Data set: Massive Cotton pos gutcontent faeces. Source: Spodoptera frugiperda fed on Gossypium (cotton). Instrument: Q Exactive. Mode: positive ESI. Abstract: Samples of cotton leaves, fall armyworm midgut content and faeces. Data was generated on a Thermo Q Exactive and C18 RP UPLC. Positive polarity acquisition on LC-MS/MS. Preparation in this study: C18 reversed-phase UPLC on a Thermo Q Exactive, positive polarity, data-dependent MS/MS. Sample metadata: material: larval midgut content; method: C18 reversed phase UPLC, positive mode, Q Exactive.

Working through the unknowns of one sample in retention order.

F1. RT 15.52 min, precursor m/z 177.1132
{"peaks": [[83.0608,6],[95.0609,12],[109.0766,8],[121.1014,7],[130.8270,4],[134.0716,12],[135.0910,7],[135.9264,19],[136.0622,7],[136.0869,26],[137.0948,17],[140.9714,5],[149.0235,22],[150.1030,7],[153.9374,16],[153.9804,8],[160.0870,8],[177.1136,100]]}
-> Ion formula C9H13N4+; adduct and structure open.

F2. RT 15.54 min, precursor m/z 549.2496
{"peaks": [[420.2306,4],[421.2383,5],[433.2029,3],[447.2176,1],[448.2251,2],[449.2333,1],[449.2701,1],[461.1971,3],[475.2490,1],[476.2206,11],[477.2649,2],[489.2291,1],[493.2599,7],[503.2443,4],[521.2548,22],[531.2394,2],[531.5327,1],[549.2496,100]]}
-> Ranked ion formulas (unconfirmed): C32H37O8+ (96% of fragment height); C33H33N4O4+ (94% of fragment height). Under C32H37O8+: assigned ions: 531.2394 C32H35O7+, 521.2548 C31H37O7+, 503.2443 C31H35O6+, 493.2599 C30H37O6+, 489.2291 C30H33O6+, 477.2649 C30H37O5+, 475.2490 C30H35O5+, 461.1971 C28H29O6+, 449.2701 C29H37O4+, 449.2333 C28H33O5+, 447.2176 C28H31O5+, 433.2029 C27H29O5+, 421.2383 C27H33O4+. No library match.

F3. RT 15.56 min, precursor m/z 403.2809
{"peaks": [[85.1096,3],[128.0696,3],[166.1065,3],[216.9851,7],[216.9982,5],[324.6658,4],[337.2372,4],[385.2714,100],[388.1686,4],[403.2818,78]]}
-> Precursor loses H2O to 385.2714. Ranked ion formulas (unconfirmed): C20H39N2O6+ (38% of fragment height). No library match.

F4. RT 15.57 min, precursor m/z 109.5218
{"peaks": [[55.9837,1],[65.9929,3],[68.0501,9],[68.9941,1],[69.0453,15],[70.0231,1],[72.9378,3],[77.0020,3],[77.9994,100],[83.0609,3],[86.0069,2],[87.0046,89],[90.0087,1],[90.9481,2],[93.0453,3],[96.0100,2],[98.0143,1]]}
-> No formula scored well. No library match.

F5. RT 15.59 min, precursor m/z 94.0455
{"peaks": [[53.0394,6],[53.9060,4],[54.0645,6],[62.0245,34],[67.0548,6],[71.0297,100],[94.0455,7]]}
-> No formula scored well. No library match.

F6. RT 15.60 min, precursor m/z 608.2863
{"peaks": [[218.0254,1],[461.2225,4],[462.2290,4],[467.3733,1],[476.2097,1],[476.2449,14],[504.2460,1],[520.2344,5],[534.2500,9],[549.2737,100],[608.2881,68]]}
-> Precursor loses C5H8O4 to 476.2449. Ranked ion formulas (unconfirmed): C34H42NO9+ (88% of fragment height). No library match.

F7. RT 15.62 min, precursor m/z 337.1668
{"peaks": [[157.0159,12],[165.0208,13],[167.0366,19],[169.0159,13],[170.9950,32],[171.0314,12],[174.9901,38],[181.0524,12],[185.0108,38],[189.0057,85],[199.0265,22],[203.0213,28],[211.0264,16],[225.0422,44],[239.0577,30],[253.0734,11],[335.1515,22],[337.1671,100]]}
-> Reads as metal adduct ion. Estimated probability 0.88.

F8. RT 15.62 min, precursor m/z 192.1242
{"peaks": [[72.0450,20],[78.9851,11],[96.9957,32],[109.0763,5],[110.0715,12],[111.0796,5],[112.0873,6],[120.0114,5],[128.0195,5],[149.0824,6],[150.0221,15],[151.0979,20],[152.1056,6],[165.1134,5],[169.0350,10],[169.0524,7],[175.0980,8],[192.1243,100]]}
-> Ion formula C9H14N5+; adduct and structure open. This ion alone may not settle the call.

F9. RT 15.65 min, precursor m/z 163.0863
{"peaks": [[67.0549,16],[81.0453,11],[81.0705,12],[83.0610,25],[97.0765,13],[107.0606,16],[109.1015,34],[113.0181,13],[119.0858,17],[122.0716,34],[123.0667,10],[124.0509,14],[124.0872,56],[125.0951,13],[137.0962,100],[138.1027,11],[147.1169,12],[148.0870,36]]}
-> Fragments with one fitting formula: 123.0667 C5H7N4+, 122.0716 C6H8N3+, 119.0858 C9H11+, 107.0606 C6H7N2+, 97.0765 C5H9N2+, 83.0610 C4H7N2+, 81.0705 C6H9+, 81.0453 C4H5N2+, 67.0549 C5H7+. No formula scored well. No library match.

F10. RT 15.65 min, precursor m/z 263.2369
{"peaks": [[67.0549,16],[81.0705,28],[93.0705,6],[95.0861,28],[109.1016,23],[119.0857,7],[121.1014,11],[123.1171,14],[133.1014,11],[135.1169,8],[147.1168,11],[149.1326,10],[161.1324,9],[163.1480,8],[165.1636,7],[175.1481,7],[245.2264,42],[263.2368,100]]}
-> Ion formula C18H31O+; adduct and structure open. Likely class: Fatty Acyls. Estimated probability 1.00.
Annotated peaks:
67.0549 C5H7+
81.0705 C6H9+
93.0705 C7H9+
95.0861 C7H11+
109.1016 C8H13+
119.0857 C9H11+
121.1014 C9H13+
123.1171 C9H15+
133.1014 C10H13+
135.1169 C10H15+
147.1168 C11H15+
149.1326 C11H17+
161.1324 C12H17+
163.1480 C12H19+
165.1636 C12H21+ (C6H10O lost)
175.1481 C13H19+ (C5H12O lost)
245.2264 C18H29+ (H2O lost)
263.2368 C18H31O+ precursor

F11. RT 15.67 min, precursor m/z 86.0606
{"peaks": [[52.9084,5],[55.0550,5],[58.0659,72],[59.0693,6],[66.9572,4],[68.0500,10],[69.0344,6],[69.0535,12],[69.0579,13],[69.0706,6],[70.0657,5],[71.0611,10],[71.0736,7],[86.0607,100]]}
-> C4H8NO+; most likely C4H7NO as [M+H]+. No structure assigned. Estimated probability 0.79.
Annotated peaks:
58.0659 C3H8N+ (CO lost)
68.0500 C4H6N+ (H2O lost)
69.0344 C4H5O+ (NH3 lost)
86.0607 C4H8NO+ precursor

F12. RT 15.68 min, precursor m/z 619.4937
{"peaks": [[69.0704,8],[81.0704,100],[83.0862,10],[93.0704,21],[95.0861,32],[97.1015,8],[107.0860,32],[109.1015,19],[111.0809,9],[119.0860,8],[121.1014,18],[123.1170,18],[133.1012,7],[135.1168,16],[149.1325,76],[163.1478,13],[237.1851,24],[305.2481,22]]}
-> Ion formula probably C38H67O6+. Estimated probability 0.88.
Annotated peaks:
69.0704 C5H9+
81.0704 C6H9+
83.0862 C6H11+
93.0704 C7H9+
95.0861 C7H11+
97.1015 C7H13+
107.0860 C8H11+
109.1015 C8H13+
111.0809 C7H11O+
119.0860 C9H11+
121.1014 C9H13+
123.1170 C9H15+
133.1012 C10H13+
135.1168 C10H15+
149.1325 C11H17+
163.1478 C12H19+
237.1851 C15H25O2+
305.2481 C20H33O2+

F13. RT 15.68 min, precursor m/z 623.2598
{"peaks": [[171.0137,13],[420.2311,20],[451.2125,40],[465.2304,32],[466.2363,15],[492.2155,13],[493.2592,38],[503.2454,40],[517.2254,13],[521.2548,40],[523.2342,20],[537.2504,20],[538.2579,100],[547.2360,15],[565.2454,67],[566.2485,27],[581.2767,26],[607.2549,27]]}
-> Ranked ion formulas (unconfirmed): C33H39N2O10+ (82% of fragment height). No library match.

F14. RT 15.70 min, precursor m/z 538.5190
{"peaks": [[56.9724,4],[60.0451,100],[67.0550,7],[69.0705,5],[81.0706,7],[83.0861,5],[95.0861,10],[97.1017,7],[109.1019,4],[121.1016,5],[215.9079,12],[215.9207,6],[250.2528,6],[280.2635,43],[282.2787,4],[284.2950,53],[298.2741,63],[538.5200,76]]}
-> Probably Cer 34:0;O3, C34H69NO4, as [M+H-H2O]+. Estimated probability 0.74.
Annotated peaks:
60.0451 C2H6NO+
67.0550 C5H7+
69.0705 C5H9+
81.0706 C6H9+
83.0861 C6H11+
95.0861 C7H11+
97.1017 C7H13+
109.1019 C8H13+
121.1016 C9H13+
250.2528 C17H32N+
280.2635 C18H34NO+
284.2950 C18H38NO+
298.2741 C18H36NO2+
538.5200 C34H68NO3+ precursor

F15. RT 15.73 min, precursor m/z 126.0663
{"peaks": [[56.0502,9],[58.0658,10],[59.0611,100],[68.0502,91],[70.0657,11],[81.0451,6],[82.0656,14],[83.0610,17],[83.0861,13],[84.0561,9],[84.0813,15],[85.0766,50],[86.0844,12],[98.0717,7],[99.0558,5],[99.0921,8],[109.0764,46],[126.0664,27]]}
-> C5H8N3O+; most likely C5H7N3O as [M+H]+. No structure assigned. Estimated probability 0.79.
Annotated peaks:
56.0502 C3H6N+ (C2H2N2O lost)
58.0658 C3H8N+ (C2N2O lost)
59.0611 C2H7N2+ (C3HNO lost)
68.0502 C4H6N+ (CH2N2O lost)
70.0657 C4H8N+ (CN2O lost)
81.0451 C4H5N2+ (CH3NO lost)
83.0610 C4H7N2+ (HNCO lost)
84.0561 C3H6N3+ (C2H2O lost)
98.0717 C4H8N3+ (CO lost)
99.0558 C4H7N2O+ (HCN lost)
126.0664 C5H8N3O+ precursor

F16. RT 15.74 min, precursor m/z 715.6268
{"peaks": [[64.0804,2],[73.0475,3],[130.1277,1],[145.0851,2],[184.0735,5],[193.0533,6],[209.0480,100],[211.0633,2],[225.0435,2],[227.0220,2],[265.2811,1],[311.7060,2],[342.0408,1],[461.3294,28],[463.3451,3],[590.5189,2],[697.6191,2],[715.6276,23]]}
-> Ranked ion formulas (unconfirmed): C45H84N2O2P+ (57% of fragment height); C43H87O5S+ (56% of fragment height). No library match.

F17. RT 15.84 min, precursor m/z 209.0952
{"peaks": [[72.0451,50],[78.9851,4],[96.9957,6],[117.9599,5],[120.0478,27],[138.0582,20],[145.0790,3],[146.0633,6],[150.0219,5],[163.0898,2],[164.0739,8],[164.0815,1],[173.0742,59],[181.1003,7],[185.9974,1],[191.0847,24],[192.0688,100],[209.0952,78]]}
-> Ion formula probably C7H17N2O3S+. This spectrum alone may not be enough to confirm it. Estimated probability 0.84.
Annotated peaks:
72.0451 C3H6NO+
96.9957 CH5O3S+
120.0478 C4H10NOS+ (C3H7NO2 lost)
138.0582 C4H12NO2S+ (C3H5NO lost)
146.0633 C6H12NOS+ (CH5NO2 lost)
150.0219 C4H8NO3S+ (C3H9N lost)
164.0739 C6H14NO2S+ (CH3NO lost)
173.0742 C7H13N2OS+ (2 H2O lost)
181.1003 C6H17N2O2S+ (CO lost)
191.0847 C7H15N2O2S+ (H2O lost)
192.0688 C7H14NO3S+ (NH3 lost)
209.0952 C7H17N2O3S+ precursor

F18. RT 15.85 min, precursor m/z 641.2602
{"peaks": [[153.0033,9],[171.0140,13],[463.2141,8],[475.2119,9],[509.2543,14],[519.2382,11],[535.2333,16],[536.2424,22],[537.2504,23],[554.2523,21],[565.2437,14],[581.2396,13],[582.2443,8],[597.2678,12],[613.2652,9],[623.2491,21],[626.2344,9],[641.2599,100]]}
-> C35H37N4O8+; most likely C35H36N4O8 as [M+H]+. No structure assigned.

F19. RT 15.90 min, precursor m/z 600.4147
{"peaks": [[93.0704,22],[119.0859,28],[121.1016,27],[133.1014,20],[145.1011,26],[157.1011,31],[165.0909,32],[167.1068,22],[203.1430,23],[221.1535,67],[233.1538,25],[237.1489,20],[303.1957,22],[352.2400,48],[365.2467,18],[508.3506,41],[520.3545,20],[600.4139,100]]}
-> Fragments with one fitting formula: 157.1011 C12H13+, 145.1011 C11H13+, 133.1014 C10H13+, 121.1016 C9H13+, 119.0859 C9H11+, 93.0704 C7H9+. No formula scored well. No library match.

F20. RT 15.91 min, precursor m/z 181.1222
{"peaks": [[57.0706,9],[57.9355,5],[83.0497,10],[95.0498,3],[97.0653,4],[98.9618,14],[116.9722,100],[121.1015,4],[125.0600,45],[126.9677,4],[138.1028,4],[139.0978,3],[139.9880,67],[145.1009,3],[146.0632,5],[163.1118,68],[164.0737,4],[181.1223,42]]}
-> C11H17O2+; most likely C11H16O2 as [M+H]+. No structure assigned. Some main peaks are unassigned, so the spectrum may be mixed.

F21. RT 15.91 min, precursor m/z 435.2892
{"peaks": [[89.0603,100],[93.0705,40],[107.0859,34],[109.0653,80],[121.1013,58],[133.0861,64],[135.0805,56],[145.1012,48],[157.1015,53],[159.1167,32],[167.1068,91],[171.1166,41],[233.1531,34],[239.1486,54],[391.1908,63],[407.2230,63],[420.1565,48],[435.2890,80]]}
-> Ion formula probably C29H39O3+. Estimated probability 0.86.
Annotated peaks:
93.0705 C7H9+
107.0859 C8H11+
109.0653 C7H9O+
121.1013 C9H13+
135.0805 C9H11O+
145.1012 C11H13+
157.1015 C12H13+
159.1167 C12H15+
167.1068 C10H15O2+
171.1166 C13H15+
435.2890 C29H39O3+ precursor

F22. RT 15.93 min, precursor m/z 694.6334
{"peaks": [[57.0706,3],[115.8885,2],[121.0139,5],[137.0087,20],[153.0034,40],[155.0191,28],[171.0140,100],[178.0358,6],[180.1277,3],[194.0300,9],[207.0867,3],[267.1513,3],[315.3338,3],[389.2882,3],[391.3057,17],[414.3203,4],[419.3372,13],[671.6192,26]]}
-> Ion formula probably C43H84NO5+. Some main peaks are unassigned, so the spectrum may be mixed.

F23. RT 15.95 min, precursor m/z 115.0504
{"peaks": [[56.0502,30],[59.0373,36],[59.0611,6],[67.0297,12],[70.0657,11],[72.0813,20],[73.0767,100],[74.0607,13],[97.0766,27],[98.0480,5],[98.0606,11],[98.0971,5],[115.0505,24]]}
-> Ion formula probably C4H7N2O2+. Some main peaks are unassigned, so the spectrum may be mixed.

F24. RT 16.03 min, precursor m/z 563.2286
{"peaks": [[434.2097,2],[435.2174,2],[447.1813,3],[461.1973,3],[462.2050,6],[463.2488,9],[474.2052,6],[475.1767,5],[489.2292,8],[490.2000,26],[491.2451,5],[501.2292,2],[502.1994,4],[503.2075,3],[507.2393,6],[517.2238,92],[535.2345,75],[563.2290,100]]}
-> Precursor loses CO to 535.2345, CH2O2 to 517.2238. Ranked ion formulas (unconfirmed): C32H35O9+ (98% of fragment height). Top candidate: [M+H]+ of C32H34O9. Under C32H35O9+: fragment formulas: 535.2345 C31H35O8+, 517.2238 C31H33O7+, 507.2393 C30H35O7+, 491.2451 C30H35O6+, 489.2292 C30H33O6+, 475.1767 C28H27O7+, 463.2488 C29H35O5+. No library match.

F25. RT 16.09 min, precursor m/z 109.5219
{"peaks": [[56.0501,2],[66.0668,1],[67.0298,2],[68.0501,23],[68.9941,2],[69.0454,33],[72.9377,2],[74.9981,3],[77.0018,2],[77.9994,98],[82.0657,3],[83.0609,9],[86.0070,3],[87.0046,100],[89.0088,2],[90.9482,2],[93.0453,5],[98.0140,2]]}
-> No formula scored well. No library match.
